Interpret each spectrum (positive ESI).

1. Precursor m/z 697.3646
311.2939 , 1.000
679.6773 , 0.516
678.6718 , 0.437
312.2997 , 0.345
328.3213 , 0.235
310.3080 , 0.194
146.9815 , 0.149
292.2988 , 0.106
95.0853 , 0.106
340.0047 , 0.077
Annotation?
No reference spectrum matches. Formula: undetermined. Fragments with one fitting formula: 95.0853 C7H11+. Eluted at 61.8 min.

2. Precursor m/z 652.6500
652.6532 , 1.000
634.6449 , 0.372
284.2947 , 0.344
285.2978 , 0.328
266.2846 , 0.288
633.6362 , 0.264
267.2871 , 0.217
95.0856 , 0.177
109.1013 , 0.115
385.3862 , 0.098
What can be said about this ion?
Best ion formula, uncertain: C42H84NO3+. What was isolated is the M+2 isotope of that ion. Eluted at 60.8 min.

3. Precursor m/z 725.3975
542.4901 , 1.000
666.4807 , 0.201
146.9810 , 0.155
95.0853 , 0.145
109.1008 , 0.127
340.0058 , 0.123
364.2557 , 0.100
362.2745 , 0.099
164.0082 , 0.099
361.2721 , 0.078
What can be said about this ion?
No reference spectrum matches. Formula: undetermined. Fragments with one fitting formula: 109.1008 C8H13+, 95.0853 C7H11+. Eluted at 62.4 min.

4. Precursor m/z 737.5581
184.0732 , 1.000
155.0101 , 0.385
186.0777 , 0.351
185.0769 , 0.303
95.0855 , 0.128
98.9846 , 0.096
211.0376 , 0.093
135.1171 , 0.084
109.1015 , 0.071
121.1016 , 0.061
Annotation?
Likely the lipid SM 37:5;O2 (C42H77N2O6P, [M+H]+). Eluted at 62.8 min.
Assigned peaks: 211.0376 = C6H12O6P+; 186.0777 = C11H10N2O+•; 184.0732 = C5H15NO4P+; 155.0101 = C3H8O5P+; 135.1171 = C10H15+; 121.1016 = C9H13+; 109.1015 = C8H13+; 98.9846 = H4O4P+; 95.0855 = C7H11+

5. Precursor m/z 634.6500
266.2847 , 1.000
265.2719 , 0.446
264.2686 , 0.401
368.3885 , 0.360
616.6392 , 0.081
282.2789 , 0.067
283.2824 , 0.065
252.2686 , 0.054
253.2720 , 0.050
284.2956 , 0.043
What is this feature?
Best ion formula, uncertain: C42H84NO2+. Eluted at 60.7 min.
Structure candidates for C42H83NO2 [M+H]+, most likely first: N-[(E,2S,3R)-3-hydroxyoctadec-4-en-2-yl]tetracosanamide, CCCCCCCCCCCCCC=CC(O)C(C)NC(=O)CCCCCCCCCCCCCCCCCCCCCCC, p=12%; CCCCCCCCCCCCCC=CC(O)CCNC(=O)CCCCCCCCCCCCCCCCCCCCCCC (in silico), p=5%; CCCCCCCCCCCCCC=CCC(CO)NC(=O)CCCCCCCCCCCCCCCCCCCCCCC (in silico), p=3%; none of these, p=80%
Assigned peaks: 616.6392 = C42H82NO+ loss of H2O; 368.3885 = C24H50NO+; 284.2956 = C18H38NO+; 282.2789 = C18H36NO+; 266.2847 = C18H36N+; 264.2686 = C18H34N+; 252.2686 = C17H34N+

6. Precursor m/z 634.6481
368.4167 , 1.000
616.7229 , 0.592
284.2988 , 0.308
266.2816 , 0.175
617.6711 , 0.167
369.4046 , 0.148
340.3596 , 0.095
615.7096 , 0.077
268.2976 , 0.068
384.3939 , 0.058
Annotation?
Best ion formula, uncertain: C42H84NO2+. Eluted at 61.9 min.

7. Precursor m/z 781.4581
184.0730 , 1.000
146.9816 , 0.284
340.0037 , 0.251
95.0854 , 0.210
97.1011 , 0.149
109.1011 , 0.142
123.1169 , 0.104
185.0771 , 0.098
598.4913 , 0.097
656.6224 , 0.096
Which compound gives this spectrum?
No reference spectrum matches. Formula: undetermined. Fragments with one fitting formula: 123.1169 C9H15+, 109.1011 C8H13+, 97.1011 C7H13+, 95.0854 C7H11+. Eluted at 63.2 min.

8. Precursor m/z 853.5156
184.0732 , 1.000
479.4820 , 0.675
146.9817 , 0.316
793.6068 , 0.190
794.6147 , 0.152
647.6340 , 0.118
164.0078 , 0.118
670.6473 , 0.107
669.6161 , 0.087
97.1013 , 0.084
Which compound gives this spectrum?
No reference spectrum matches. Formula: undetermined. Fragments with one fitting formula: 97.1013 C7H13+. Eluted at 61.9 min.

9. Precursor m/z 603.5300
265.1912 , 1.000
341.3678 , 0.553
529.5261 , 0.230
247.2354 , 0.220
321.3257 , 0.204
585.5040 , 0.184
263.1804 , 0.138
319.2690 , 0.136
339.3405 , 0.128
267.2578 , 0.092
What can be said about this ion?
Ion formula C39H71O4+; adduct and structure open. This scan alone may not settle the call. Much of the strong signal is not assigned to this ion. Eluted at 62.6 min.

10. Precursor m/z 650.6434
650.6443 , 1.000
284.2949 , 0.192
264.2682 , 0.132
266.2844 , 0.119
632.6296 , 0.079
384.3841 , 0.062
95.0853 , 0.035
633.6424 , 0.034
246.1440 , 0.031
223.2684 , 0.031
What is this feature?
Tentatively the lipid Cer 42:1;O2 (C42H83NO3, [M+H]+). Eluted at 60.7 min.
Assigned peaks: 650.6443 = C42H84NO3+ (precursor); 384.3841 = C24H50NO2+; 284.2949 = C18H38NO+; 266.2844 = C18H36N+; 264.2682 = C18H34N+; 95.0853 = C7H11+

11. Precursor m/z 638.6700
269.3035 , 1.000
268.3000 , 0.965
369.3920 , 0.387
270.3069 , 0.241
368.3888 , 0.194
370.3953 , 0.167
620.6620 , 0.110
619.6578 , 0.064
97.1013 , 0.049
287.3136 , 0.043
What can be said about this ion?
Reads as inorganic or metal-containing ion. This scan alone may not settle the call. Eluted at 62.9 min.

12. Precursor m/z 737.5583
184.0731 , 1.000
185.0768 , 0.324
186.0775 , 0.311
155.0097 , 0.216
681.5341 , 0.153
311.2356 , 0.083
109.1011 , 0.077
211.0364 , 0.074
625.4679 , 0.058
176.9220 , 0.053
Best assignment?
Likely the lipid SM 37:5;O2 (C42H77N2O6P, [M+H]+). Eluted at 61.7 min.
Assigned peaks: 681.5341 = C39H74N2O5P+ loss of C3H4O; 625.4679 = C35H66N2O5P+; 211.0364 = C6H12O6P+; 184.0731 = C5H15NO4P+; 155.0097 = C3H8O5P+; 109.1011 = C8H13+

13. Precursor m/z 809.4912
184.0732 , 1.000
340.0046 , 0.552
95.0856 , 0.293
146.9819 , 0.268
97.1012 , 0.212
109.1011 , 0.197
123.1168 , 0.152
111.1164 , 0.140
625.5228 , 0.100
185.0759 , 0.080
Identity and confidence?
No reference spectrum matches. Formula: undetermined. Fragments with one fitting formula: 123.1168 C9H15+, 111.1164 C8H15+, 109.1011 C8H13+, 97.1012 C7H13+, 95.0856 C7H11+. Eluted at 62.3 min.

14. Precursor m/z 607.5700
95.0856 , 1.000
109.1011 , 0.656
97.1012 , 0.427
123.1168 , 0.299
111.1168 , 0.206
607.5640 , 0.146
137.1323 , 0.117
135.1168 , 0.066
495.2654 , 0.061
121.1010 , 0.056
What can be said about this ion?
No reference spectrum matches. Formula: undetermined. Fragments with one fitting formula: 137.1323 C10H17+, 135.1168 C10H15+, 123.1168 C9H15+, 121.1010 C9H13+, 111.1168 C8H15+, 109.1011 C8H13+, 97.1012 C7H13+, 95.0856 C7H11+. Eluted at 60.3 min.

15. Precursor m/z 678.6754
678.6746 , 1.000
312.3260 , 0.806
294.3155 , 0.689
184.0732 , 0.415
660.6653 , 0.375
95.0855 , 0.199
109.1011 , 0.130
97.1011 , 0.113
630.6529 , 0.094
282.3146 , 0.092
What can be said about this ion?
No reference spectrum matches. Formula: undetermined. Losses from the precursor: H2O to 660.6653. Fragments with one fitting formula: 109.1011 C8H13+, 97.1011 C7H13+, 95.0855 C7H11+. Eluted at 63.1 min.

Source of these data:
Organism: Homo sapiens
MS platform: LTQ Orbitrap Velos
Preparation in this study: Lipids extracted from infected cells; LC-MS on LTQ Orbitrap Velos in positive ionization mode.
This injection: treatment: icSARS-CoV infection; time: 48 h post-infection; method: lipidomics, positive ionization, LTQ Orbitrap Velos; material: cells; dose: MOI 5; strain: 2B4
Study: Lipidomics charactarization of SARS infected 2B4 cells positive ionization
